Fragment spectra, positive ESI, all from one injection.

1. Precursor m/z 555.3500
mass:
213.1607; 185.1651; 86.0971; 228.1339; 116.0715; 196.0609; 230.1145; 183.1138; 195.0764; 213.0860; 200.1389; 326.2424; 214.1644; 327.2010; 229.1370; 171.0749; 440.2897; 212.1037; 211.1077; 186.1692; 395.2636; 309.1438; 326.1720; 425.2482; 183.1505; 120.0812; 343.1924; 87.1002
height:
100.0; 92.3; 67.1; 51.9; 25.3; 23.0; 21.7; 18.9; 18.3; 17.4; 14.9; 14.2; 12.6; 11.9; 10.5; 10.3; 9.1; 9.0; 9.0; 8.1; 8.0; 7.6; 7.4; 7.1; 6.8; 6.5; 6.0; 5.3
Ion C26H47N6O7+, likely [M+H]+ of C26H46N6O7; structure open. Class: Polypeptides. It comes off at 2.5 min.
Annotated peaks: 86.0971: C5H12N+; 120.0812: C8H10N+; 171.0749: C5H9N5O2+•; 185.1651: C10H21N2O+; 195.0764: C9H11N2O3+; 200.1389: C9H18N3O2+; 211.1077: C10H15N2O3+; 213.0860: C9H13N2O4+; 228.1339: C10H18N3O3+; 309.1438: C15H21N2O5+; 326.2424: C17H32N3O3+; 327.2010: C15H27N4O4+; 343.1924: C10H27N6O7+; 395.2636: C20H35N4O4+; 425.2482: C19H33N6O5+

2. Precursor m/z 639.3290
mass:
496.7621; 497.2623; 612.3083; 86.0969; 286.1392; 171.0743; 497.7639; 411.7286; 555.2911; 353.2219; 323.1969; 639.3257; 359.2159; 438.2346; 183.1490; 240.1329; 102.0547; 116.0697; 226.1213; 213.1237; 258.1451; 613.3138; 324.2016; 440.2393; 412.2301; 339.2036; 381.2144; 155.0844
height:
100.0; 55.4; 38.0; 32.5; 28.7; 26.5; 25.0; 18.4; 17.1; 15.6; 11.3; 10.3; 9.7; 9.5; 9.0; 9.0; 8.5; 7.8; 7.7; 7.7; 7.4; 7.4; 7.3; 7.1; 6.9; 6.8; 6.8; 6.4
Fragments with one fitting formula: 116.0697 C5H10NO2+, 102.0547 C4H8NO2+, 86.0969 C5H12N+. Often a marker: 86.0969 (leucine or isoleucine immonium); isomers are possible. No confident formula. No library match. It comes off at 2.4 min.

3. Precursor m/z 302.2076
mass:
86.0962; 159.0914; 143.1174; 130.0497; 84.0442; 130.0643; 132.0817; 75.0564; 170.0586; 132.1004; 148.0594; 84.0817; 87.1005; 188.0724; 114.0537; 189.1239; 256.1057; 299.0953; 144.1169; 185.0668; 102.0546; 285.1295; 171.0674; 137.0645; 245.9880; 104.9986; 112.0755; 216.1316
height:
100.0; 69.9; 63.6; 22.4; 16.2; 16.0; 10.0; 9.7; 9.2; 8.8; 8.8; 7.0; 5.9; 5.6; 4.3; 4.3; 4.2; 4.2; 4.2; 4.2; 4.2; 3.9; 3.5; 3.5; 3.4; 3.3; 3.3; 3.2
Ion C14H28N3O4+, likely [M+H]+ of C14H27N3O4; structure open. Class: Carboxylic acids and derivatives. It comes off at 2.5 min.
Structure candidates for C14H27N3O4 [M+H]+, most likely first: 0.30 Gly-Ile-Ile, CCC(C)C(NC(=O)C(NC(=O)CN)C(C)CC)C(=O)O; 0.11 Gly-Leu-Ile, CCC(C)C(NC(=O)C(CC(C)C)NC(=O)CN)C(=O)O; 0.07 Gly-Ile-Leu, CCC(C)C(NC(=O)CN)C(=O)NC(CC(C)C)C(=O)O; 0.06 Ile-Gly-Ile, CCC(C)C(N)C(=O)NCC(=O)NC(C(=O)O)C(C)CC; 0.05 Ala-Val-Ile, CCC(C)C(NC(=O)C(NC(=O)C(C)N)C(C)C)C(=O)O; 0.41 none of these
Annotated peaks: 84.0442: C4H6NO+; 86.0962: C5H12N+; 102.0546: C4H8NO2+; 130.0497: C5H8NO3+; 130.0643: C9H8N+; 143.1174: C7H15N2O+; 148.0594: C5H10NO4+; 159.0914: C10H11N2+; 189.1239: C8H17N2O3+

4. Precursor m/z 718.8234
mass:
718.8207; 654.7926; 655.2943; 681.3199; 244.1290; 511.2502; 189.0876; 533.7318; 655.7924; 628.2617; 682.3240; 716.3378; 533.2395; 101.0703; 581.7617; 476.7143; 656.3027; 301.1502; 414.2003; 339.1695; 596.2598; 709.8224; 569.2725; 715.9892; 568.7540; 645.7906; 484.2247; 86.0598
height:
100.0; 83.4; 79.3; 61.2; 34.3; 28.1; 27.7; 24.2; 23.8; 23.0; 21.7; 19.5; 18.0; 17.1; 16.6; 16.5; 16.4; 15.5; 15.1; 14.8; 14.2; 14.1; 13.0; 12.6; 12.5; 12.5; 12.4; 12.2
Fragments with one fitting formula: 101.0703 C4H9N2O+, 86.0598 C4H8NO+. No confident formula. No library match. It comes off at 2.2 min.

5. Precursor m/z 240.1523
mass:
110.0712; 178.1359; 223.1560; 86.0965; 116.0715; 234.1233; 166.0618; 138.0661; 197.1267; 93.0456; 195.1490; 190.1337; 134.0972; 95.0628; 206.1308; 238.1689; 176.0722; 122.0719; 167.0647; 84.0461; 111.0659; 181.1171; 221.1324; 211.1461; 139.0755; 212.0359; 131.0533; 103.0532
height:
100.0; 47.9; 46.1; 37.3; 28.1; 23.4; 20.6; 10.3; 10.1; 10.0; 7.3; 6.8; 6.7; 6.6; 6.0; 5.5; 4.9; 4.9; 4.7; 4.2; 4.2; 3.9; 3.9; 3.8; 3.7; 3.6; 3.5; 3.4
Fragments with one fitting formula: 110.0712 C5H8N3+, 86.0965 C5H12N+. Often a marker: 110.0712 (histidine immonium), 86.0965 (leucine or isoleucine immonium); isomers are possible. No confident formula. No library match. It comes off at 2.5 min.

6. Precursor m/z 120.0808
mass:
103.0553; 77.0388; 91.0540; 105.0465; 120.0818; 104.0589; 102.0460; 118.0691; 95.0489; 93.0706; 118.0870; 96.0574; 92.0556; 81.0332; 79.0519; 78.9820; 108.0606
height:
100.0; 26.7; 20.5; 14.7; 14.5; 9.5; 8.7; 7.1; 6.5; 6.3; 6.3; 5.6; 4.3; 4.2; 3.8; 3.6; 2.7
Ion formula C8H10N+; adduct and structure open. A better scan would help confirm this. It comes off at 2.6 min.

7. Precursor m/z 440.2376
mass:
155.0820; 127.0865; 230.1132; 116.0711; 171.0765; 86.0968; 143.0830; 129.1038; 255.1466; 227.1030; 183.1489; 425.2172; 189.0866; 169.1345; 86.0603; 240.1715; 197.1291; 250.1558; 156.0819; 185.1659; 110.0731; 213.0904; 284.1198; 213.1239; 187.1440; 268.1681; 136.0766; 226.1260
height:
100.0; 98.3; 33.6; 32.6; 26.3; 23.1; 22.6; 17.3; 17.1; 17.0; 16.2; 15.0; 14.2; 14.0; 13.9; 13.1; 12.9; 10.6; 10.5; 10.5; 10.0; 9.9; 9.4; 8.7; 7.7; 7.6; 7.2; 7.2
Fragments with one fitting formula: 171.0765 C7H11N2O3+, 127.0865 C6H11N2O+, 116.0711 C5H10NO2+, 86.0968 C5H12N+, 86.0603 C4H8NO+. Often a marker: 86.0968 (leucine or isoleucine immonium); isomers are possible. No confident formula. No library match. It comes off at 2.3 min.

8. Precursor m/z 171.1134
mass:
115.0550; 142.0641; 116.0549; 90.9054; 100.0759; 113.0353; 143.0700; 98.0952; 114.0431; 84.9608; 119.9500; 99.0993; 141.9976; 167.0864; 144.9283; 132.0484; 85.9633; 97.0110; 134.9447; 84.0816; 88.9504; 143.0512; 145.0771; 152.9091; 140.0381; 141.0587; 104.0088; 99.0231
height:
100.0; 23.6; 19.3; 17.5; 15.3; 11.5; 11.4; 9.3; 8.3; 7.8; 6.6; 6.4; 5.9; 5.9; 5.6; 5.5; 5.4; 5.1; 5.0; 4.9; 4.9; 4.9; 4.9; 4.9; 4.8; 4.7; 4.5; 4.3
Ion formula C8H15N2O2+; adduct and structure open. A better scan would help confirm this. Much of the strong signal is not assigned to this ion. It comes off at 2.2 min.

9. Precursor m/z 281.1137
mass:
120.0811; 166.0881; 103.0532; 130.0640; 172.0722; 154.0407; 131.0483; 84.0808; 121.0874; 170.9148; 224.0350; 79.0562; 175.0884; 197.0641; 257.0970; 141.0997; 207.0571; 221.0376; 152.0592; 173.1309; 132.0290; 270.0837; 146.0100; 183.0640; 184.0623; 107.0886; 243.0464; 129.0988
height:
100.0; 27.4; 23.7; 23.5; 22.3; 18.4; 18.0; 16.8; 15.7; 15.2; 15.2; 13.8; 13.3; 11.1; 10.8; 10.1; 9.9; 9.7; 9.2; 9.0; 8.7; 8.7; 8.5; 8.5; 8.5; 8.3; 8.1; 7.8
Ion C13H17N2O5+, likely [M+H]+ of C13H16N2O5; structure open. Class: Carboxylic acids and derivatives. It comes off at 2.2 min.
Structure candidates for C13H16N2O5 [M+H]+, most likely first: 0.12 Asp-Phe, NC(CC(=O)O)C(=O)NC(Cc1ccccc1)C(=O)O; 0.12 H-phe-asp-oh, NC(Cc1ccccc1)C(=O)NC(CC(=O)O)C(=O)O; 0.09 O=C(O)NCCC(=O)NC(Cc1ccccc1)C(=O)O (in silico); 0.07 beta-aspartyl-phenylalanine, NC(CC(=O)NC(Cc1ccccc1)C(=O)O)C(=O)O; 0.60 none of these
Annotated peaks: 84.0808: C5H10N+; 103.0532: C8H7+; 120.0811: C8H10N+; 130.0640: C9H8N+; 131.0483: C9H7O+; 132.0290: C4H6NO4+; 154.0407: C11H6O+•

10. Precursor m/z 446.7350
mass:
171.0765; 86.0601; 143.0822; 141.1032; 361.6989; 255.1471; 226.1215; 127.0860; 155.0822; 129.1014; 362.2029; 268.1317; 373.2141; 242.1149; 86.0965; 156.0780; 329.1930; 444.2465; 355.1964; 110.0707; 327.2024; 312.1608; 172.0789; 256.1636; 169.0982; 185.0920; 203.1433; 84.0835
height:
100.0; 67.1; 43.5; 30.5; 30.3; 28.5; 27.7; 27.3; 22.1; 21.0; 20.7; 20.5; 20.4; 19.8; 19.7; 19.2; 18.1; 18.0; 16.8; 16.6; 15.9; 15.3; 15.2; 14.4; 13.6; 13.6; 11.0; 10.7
Fragments with one fitting formula: 171.0765 C7H11N2O3+, 110.0707 C5H8N3+, 86.0965 C5H12N+, 86.0601 C4H8NO+. Often a marker: 110.0707 (histidine immonium), 86.0965 (leucine or isoleucine immonium); isomers are possible. No confident formula. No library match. It comes off at 2.2 min.

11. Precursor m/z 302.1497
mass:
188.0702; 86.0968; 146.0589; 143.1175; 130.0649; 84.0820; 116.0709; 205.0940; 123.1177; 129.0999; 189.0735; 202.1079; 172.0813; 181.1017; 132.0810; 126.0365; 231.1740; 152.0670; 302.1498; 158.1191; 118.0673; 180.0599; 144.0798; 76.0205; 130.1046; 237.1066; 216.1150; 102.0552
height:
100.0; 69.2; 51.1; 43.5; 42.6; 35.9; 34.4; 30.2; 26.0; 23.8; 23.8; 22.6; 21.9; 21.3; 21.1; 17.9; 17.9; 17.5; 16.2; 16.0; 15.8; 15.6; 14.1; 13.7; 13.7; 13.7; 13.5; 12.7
Ion C16H20N3O3+, likely [M+H]+ of C16H19N3O3; structure open. It comes off at 2.4 min.

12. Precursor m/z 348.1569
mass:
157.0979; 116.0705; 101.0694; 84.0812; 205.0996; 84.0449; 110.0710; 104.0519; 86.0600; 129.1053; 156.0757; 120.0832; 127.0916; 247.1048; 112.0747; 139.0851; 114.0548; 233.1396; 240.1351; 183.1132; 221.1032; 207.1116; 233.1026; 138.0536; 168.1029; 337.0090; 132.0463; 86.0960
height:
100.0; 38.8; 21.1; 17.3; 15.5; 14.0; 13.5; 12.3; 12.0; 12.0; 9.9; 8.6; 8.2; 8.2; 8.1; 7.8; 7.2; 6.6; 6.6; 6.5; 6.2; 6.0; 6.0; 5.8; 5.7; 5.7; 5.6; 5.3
Tentatively COC1CCC(C(=O)c2ccc3nc4c(cc3c2)CCCO4)CC1 or a related isomer (C20H23NO3, [M+Na]+). It comes off at 2.2 min.
Structure candidates for C20H23NO3 [M+Na]+, most likely first: 0.49 COC1CCC(C(=O)c2ccc3nc4c(cc3c2)CCCO4)CC1; 0.51 none of these
Annotated peaks: 84.0449: C4H6NO+; 84.0812: C5H10N+; 86.0600: C4H8NO+; 86.0960: C5H12N+; 112.0747: C6H10NO+; 114.0548: C5H8NO2+; 116.0705: C5H10NO2+; 240.1351: C14H19NNaO+

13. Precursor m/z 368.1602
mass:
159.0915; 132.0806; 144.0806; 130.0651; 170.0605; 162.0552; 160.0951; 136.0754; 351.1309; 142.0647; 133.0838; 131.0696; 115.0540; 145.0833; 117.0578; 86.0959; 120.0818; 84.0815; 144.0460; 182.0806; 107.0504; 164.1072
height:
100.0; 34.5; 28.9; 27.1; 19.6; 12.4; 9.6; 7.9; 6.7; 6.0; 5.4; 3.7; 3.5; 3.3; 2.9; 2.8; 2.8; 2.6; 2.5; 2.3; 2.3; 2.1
Tentatively Tryptophyltyrosine, NC(Cc1c[nH]c2ccccc12)C(=O)NC(Cc1ccc(O)cc1)C(=O)O or a related isomer (C20H21N3O4, [M+H]+). Class: Carboxylic acids and derivatives. It comes off at 2.5 min.
Structure candidates for C20H21N3O4 [M+H]+, most likely first: 0.70 Tryptophyltyrosine, NC(Cc1c[nH]c2ccccc12)C(=O)NC(Cc1ccc(O)cc1)C(=O)O; 0.04 YW dipeptide, NC(Cc1ccc(O)cc1)C(=O)NC(Cc1c[nH]c2ccccc12)C(=O)O; 0.26 none of these
Annotated peaks: 130.0651: C9H8N+; 132.0806: C9H10N+; 136.0754: C8H10NO+; 142.0647: C10H8N+; 144.0806: C10H10N+; 159.0915: C10H11N2+; 162.0552: C9H8NO2+; 170.0605: C11H8NO+

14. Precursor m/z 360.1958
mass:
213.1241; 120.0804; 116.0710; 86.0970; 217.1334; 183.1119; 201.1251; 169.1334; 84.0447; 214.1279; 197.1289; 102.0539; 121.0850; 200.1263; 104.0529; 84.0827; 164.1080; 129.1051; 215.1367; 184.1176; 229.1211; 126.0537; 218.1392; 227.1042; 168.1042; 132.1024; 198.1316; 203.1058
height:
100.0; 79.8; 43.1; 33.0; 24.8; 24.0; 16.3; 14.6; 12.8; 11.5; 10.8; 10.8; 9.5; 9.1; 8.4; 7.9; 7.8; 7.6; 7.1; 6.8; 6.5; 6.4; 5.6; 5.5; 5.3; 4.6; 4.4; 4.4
Tentative composition C16H30N3O4S+. A better scan would help confirm this. It comes off at 2.4 min.
Annotated peaks: 84.0447: C4H6NO+; 86.0970: C5H12N+; 102.0539: C4H8NO2+; 104.0529: C4H10NS+; 116.0710: C5H10NO2+; 120.0804: C8H10N+; 132.1024: C6H14NO2+; 169.1334: C9H17N2O+; 183.1119: C9H15N2O2+; 197.1289: C10H17N2O2+; 203.1058: C13H15O2+; 213.1241: C10H17N2O3+; 217.1334: C13H17N2O+

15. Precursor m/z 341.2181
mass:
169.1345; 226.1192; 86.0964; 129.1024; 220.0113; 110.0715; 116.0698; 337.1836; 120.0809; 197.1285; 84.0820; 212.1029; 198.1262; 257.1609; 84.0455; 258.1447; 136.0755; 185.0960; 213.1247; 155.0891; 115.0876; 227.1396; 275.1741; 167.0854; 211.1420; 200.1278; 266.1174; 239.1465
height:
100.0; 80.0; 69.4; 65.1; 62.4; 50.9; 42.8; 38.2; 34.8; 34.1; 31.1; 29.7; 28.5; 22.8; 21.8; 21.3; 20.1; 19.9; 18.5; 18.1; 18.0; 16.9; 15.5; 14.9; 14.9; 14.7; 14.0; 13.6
Ion C16H29N4O4+, likely [M+H]+ of C16H28N4O4; structure open. It comes off at 2.3 min.
Annotated peaks: 86.0964: C5H12N+; 110.0715: C5H8N3+; 116.0698: C5H10NO2+; 120.0809: C8H10N+; 129.1024: C6H13N2O+; 136.0755: C8H10NO+; 167.0854: C13H11+; 185.0960: C13H13O+; 197.1285: C10H17N2O2+; 200.1278: C10H18NO3+; 212.1029: C9H14N3O3+; 226.1192: C10H16N3O3+; 227.1396: C11H19N2O3+; 257.1609: C11H21N4O3+; 258.1447: C11H20N3O4+

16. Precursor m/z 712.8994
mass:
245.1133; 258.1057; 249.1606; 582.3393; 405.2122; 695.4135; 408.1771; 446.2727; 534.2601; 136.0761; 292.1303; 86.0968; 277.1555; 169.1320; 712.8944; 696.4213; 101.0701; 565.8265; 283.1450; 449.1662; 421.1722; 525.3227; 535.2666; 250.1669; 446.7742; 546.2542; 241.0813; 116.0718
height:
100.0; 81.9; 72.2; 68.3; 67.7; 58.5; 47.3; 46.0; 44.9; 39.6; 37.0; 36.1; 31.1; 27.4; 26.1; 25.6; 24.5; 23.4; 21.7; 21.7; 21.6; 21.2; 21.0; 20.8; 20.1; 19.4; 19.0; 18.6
Fragments with one fitting formula: 136.0761 C8H10NO+, 101.0701 C4H9N2O+, 86.0968 C5H12N+. Often a marker: 136.0761 (tyrosine immonium), 86.0968 (leucine or isoleucine immonium); isomers are possible. No confident formula. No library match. It comes off at 2.6 min.

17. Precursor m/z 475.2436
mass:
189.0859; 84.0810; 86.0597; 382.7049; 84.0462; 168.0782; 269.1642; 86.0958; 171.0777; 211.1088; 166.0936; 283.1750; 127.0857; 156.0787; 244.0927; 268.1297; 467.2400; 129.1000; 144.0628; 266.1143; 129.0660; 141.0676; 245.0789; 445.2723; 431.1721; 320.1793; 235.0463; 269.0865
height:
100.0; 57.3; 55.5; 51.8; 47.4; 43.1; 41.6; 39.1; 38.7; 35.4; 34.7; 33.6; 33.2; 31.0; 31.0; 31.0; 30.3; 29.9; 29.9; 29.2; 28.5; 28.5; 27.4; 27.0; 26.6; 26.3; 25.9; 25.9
Fragments with one fitting formula: 129.0660 C5H9N2O2+, 86.0958 C5H12N+, 86.0597 C4H8NO+, 84.0810 C5H10N+. Often a marker: 86.0958 (leucine or isoleucine immonium), 84.0810 (lysine or pipecolate immonium); isomers are possible. No confident formula. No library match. It comes off at 2.2 min.

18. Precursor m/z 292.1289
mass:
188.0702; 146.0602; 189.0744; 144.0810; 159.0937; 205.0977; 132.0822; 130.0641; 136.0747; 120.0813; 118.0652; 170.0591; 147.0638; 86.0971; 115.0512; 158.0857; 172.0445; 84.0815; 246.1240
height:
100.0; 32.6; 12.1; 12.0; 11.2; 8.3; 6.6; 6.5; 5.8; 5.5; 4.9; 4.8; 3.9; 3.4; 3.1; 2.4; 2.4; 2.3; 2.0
Tentatively NC(CO)C(=O)NC(Cc1c[nH]c2ccccc12)C(=O)O or a related isomer (C14H17N3O4, [M+H]+). Class: Carboxylic acids and derivatives. It comes off at 2.4 min.
Structure candidates for C14H17N3O4 [M+H]+, most likely first: 0.67 NC(CO)C(=O)NC(Cc1c[nH]c2ccccc12)C(=O)O; 0.33 none of these
Annotated peaks: 118.0652: C8H8N+; 120.0813: C8H10N+; 130.0641: C9H8N+; 136.0747: C8H10NO+; 144.0810: C10H10N+; 146.0602: C9H8NO+; 170.0591: C11H8NO+; 188.0702: C11H10NO2+; 205.0977: C11H13N2O2+

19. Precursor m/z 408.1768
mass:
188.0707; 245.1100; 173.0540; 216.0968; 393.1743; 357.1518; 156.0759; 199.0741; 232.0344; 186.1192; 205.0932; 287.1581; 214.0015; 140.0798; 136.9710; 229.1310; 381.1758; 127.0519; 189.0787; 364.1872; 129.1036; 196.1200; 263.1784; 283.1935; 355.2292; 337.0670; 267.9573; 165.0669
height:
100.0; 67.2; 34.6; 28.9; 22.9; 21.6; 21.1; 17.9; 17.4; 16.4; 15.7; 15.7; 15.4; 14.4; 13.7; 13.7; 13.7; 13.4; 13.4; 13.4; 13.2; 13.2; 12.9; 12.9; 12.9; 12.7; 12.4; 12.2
Neutral losses: CO2 to 364.1872. Fragments with one fitting formula: 156.0759 C6H10N3O2+. No confident formula. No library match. It comes off at 2.2 min.

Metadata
Source given for the study: multiple bacteria species
Acquired on: maXis
Preparation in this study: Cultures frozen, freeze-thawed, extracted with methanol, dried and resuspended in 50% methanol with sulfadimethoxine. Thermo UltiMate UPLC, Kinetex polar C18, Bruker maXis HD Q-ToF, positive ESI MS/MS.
Sample: extract: methanol; material: bacterial culture; time: 72 h anaerobic incubation; medium: fecal culture medium with bile salts; method: polar C18 reverse phase, positive ESI, maXis Q-ToF; strain: Bacteroides sp. 4_1_36
Title: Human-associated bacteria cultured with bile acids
